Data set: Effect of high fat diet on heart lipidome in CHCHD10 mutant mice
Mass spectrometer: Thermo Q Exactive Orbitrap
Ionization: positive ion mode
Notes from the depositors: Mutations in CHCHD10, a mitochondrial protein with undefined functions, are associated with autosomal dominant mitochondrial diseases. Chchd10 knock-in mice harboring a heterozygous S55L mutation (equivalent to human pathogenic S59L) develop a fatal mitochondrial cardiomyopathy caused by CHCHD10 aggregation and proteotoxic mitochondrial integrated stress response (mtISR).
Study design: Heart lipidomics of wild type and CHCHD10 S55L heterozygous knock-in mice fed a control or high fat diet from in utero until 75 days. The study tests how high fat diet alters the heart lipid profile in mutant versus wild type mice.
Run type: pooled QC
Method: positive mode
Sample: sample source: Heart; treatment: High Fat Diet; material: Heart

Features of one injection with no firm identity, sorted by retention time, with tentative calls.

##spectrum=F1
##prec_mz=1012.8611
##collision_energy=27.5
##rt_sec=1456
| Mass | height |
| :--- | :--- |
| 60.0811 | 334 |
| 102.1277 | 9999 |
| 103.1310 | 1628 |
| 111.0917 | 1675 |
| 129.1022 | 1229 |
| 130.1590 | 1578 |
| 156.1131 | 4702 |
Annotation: By mass alone: 156.1131 C7H14N3O+, 130.1590 C8H20N+, 129.1022 C6H13N2O+, 111.0917 C6H11N2+, 102.1277 C6H16N+.

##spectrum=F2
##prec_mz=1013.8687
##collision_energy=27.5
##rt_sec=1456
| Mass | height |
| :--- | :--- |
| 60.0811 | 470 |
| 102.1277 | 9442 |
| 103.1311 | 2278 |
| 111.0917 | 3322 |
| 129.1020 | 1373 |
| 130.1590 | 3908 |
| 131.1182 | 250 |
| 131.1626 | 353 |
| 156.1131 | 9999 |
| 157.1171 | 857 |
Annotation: By mass alone: 156.1131 C7H14N3O+, 130.1590 C8H20N+, 129.1020 C6H13N2O+, 111.0917 C6H11N2+, 102.1277 C6H16N+.

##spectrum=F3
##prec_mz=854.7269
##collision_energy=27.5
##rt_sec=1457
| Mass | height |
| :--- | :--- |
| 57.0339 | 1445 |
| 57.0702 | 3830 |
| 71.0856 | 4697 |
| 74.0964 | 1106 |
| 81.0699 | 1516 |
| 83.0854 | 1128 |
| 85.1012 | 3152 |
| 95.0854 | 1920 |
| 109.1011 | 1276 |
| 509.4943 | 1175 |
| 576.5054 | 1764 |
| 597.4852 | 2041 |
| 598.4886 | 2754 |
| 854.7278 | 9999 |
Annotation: Best ion formula, uncertain: C53H98NaO6+.
